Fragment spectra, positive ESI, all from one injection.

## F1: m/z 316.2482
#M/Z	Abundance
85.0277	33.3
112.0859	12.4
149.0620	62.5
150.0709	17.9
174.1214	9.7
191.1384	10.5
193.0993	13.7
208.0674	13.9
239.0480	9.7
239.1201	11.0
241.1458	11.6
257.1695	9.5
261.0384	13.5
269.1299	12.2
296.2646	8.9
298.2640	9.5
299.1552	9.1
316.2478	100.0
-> Ion formula probably C17H34NO4+. Some main peaks are unassigned, so the spectrum may be mixed. Retention time: 267 s.

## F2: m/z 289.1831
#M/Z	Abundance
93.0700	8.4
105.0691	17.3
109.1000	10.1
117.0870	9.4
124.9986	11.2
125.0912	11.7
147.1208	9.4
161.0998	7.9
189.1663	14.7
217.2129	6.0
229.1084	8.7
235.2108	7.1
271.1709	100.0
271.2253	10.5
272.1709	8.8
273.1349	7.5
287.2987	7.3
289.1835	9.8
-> Ion C15H29O3S+, likely [M+H]+ of C15H28O3S; structure open. A better scan would help confirm this. Retention time: 269 s.
Assigned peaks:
- 289.1835 = C15H29O3S+ (precursor)
- 271.1709 = C15H27O2S+ (H2O lost)
- 189.1663 = C11H25S+
- 161.0998 = C8H17OS+
- 147.1208 = C8H19S+
- 109.1000 = C8H13+
- 105.0691 = C8H9+
- 93.0700 = C7H9+

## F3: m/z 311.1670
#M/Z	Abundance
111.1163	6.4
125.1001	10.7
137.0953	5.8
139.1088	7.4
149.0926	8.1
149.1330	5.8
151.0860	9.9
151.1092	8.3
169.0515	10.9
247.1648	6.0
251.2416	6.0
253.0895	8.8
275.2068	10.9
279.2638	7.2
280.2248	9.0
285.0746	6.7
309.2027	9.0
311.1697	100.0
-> Small ions: 149.1330 C11H17+, 111.1163 C8H15+. Retention time: 269 s.

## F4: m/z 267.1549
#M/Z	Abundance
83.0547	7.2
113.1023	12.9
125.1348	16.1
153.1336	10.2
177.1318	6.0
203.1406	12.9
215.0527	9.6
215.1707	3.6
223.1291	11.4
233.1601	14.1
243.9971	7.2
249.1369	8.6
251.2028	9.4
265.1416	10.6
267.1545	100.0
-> Ion formula probably C13H24NaO4+. A better scan would help confirm this. Retention time: 270 s.

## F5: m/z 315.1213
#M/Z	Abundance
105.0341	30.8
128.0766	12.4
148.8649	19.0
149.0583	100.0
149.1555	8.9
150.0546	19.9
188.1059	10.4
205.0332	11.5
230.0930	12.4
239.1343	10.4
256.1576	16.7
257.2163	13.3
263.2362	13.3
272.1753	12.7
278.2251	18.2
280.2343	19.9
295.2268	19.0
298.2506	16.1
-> Likely Diethylene glycol dibenzoate, O=C(OCCOCCOC(=O)c1ccccc1)c1ccccc1 (C18H18O5, [M+H]+). Some main peaks are unassigned, so the spectrum may be mixed. Retention time: 270 s.

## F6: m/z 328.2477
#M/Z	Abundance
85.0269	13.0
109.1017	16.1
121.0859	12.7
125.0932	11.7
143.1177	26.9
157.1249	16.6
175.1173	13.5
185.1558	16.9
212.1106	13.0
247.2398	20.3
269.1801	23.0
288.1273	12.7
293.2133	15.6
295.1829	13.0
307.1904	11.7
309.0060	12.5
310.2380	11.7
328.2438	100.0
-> Mass differences fit H2O to 310.2380. Small ions: 121.0859 C5H13O3+, 109.1017 C8H13+. Retention time: 272 s.

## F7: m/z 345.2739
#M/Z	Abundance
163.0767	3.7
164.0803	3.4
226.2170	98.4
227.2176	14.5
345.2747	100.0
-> Tentatively CCCCCCCCCCCC(=O)NCCN(CCO)CC(=O)O or a related isomer (C18H36N2O4, [M+H]+). Class: Carboxylic acids and derivatives. Retention time: 273 s.
Assigned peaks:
- 345.2747 = C18H37N2O4+ (precursor)
- 226.2170 = C14H28NO+
Ranked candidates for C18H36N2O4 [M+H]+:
- CCCCCCCCCCCC(=O)NCCN(CCO)CC(=O)O 70%
- none of these 30%

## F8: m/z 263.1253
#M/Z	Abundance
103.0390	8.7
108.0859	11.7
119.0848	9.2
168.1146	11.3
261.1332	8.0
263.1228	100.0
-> Ion formula probably C13H20NaO4+. A better scan would help confirm this. Retention time: 274 s.
Assigned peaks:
- 263.1228 = C13H20NaO4+ (precursor)
- 119.0848 = C9H11+
- 103.0390 = C4H7O3+

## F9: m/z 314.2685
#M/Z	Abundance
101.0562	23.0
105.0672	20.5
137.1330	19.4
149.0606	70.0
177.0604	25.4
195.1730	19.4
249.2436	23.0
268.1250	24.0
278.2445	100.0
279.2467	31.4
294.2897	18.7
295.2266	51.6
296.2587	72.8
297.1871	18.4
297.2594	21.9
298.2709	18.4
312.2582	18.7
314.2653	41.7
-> Ion C18H36NO3+, likely [M+H]+ of C18H35NO3; structure open. Retention time: 276 s.

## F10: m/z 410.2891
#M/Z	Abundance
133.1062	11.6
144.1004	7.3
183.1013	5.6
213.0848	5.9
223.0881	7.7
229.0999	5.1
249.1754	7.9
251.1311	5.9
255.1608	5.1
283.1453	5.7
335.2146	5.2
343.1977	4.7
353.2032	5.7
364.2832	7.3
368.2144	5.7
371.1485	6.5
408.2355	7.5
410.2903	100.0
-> Ion formula probably C23H40NO5+. Retention time: 276 s.

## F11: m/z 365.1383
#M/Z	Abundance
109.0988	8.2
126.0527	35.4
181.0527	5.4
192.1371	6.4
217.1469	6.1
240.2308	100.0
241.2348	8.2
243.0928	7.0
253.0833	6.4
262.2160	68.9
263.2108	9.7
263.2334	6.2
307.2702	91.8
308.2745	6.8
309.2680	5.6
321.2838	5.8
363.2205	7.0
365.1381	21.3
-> Ion formula probably C20H22NaO5+. This ion alone may not settle the call. Retention time: 277 s.

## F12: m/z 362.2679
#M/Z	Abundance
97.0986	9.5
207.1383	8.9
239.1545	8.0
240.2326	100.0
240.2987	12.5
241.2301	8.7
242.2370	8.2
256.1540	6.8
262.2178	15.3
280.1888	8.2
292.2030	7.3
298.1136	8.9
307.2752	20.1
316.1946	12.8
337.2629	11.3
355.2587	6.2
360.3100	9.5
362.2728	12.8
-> Ion C22H36NO3+, likely [M+H]+ of C22H35NO3; structure open. Retention time: 278 s.
Assigned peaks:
- 362.2728 = C22H36NO3+ (precursor)
- 280.1888 = C16H26NO3+ (C6H10 lost)
- 262.2178 = C17H28NO+
- 240.2326 = C15H30NO+
- 207.1383 = C13H19O2+

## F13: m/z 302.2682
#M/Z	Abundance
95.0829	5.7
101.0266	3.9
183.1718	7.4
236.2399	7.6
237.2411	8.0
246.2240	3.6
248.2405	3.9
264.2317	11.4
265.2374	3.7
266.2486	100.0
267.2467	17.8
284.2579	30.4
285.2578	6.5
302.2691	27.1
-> Ion formula probably C17H36NO3+. A better scan would help confirm this. Retention time: 279 s.
Assigned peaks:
- 302.2691 = C17H36NO3+ (precursor)
- 284.2579 = C17H34NO2+ (H2O lost)
- 266.2486 = C17H32NO+ (2 H2O lost)

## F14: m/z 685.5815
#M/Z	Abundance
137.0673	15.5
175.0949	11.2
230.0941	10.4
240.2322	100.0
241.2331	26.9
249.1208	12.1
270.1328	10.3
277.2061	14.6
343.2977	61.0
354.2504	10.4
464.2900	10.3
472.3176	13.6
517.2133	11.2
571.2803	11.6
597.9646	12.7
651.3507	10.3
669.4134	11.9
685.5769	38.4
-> [2M+H]+ of C19H38N2O3; probably Lauramidopropyl betaine, CCCCCCCCCCCC(=O)NCCC[N+](C)(C)CC(=O)[O-] or a near isomer. This ion alone may not settle the call. Retention time: 281 s.
Assigned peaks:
- 685.5769 = C38H77N4O6+ (precursor)
- 270.1328 = C13H20NO5+
- 240.2322 = C15H30NO+

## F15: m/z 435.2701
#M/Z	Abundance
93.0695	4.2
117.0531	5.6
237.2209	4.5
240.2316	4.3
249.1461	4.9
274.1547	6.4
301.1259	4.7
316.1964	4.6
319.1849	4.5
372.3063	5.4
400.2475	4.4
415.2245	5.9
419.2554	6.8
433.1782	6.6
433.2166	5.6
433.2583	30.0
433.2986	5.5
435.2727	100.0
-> Ion formula probably C25H39O6+. A better scan would help confirm this. Retention time: 281 s.

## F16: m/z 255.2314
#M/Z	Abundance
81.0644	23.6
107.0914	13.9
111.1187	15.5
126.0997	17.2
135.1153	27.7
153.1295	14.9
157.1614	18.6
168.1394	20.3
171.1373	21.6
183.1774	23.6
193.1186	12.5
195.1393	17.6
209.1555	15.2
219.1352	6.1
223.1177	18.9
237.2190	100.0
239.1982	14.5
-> Ion C16H31O2+, likely [M+H]+ of C16H30O2; structure open. Some main peaks are unassigned, so the spectrum may be mixed. Retention time: 284 s.

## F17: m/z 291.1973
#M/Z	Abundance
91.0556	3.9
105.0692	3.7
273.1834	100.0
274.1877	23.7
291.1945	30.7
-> Ion C18H27O3+, likely [M+H]+ of C18H26O3; structure open. A better scan would help confirm this. Retention time: 284 s.
Assigned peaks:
- 291.1945 = C18H27O3+ (precursor)
- 273.1834 = C18H25O2+ (H2O lost)

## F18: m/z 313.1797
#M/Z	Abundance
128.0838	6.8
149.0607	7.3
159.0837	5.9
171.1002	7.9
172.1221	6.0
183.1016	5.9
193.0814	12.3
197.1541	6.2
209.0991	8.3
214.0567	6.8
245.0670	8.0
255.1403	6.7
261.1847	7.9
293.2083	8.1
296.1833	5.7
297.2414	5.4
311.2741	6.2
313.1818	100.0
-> Ion formula probably C20H25O3+. A better scan would help confirm this. Retention time: 285 s.

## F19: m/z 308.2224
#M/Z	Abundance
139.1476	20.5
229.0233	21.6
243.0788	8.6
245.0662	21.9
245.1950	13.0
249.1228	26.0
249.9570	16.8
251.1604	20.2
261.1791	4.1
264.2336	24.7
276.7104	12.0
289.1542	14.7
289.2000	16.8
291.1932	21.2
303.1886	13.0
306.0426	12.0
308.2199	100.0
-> Ion formula probably C18H30NO3+. A better scan would help confirm this. Retention time: 285 s.

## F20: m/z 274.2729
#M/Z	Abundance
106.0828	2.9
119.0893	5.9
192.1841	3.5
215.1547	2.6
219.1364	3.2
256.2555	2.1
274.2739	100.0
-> Ion formula probably C16H36NO2+. A better scan would help confirm this. Retention time: 286 s.

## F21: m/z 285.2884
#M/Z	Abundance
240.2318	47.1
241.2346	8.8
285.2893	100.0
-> [M+H]+ of C17H36N2O; probably N-[3-(Dimethylamino)propyl]dodecanamide, CCCCCCCCCCCC(=O)NCCCN(C)C or a near isomer. Class: Fatty Acyls. Retention time: 287 s.
Assigned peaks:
- 285.2893 = C17H37N2O+ (precursor)
- 240.2318 = C15H30NO+ (C2H7N lost)
Ranked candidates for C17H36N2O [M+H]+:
- N-[3-(Dimethylamino)propyl]dodecanamide, CCCCCCCCCCCC(=O)NCCCN(C)C 90%
- none of these 10%

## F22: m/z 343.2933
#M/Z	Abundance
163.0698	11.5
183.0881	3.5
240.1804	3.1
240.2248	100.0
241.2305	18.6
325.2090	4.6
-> Composition C19H39N2O3+; not identified further. A better scan would help confirm this. Some main peaks are unassigned, so the spectrum may be mixed. Retention time: 288 s.

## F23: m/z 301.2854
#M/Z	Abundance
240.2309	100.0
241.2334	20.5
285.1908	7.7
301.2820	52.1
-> Ion C17H37N2O2+, likely [M+H]+ of C17H36N2O2; structure open. A better scan would help confirm this. Retention time: 289 s.
Assigned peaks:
- 301.2820 = C17H37N2O2+ (precursor)
- 240.2309 = C15H30NO+ (C2H7NO lost)
Ranked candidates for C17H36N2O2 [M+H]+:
- lauramidopropyl dimethylamine oxide, CCCCCCCCCCCC(=O)NCCC[N+](C)(C)[O-] 40%
- none of these 60%

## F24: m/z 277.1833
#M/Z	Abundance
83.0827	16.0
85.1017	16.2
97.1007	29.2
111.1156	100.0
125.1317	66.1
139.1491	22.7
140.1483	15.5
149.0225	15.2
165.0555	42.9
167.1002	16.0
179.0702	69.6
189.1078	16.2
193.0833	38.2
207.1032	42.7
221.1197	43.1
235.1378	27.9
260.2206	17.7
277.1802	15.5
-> Composition C14H29O3S+; not identified further. Retention time: 290 s.

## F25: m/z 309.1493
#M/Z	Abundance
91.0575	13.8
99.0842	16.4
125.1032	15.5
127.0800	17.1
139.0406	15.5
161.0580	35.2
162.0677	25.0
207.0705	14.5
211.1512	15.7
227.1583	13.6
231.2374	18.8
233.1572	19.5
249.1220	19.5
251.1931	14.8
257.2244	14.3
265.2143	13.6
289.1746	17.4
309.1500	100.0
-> Ion formula probably C20H21O3+. A better scan would help confirm this. Some main peaks are unassigned, so the spectrum may be mixed. Retention time: 290 s.

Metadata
Source: Homo sapiens
Acquired on: maXis
Preparation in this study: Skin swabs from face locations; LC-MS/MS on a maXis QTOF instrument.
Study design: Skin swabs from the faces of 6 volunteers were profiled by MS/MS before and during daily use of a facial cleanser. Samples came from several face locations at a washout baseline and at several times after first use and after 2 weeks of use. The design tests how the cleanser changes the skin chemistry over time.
Time: day 1, 8 hours after first use
Material: facial skin swab
Treatment: Colgate facial cleanser
Data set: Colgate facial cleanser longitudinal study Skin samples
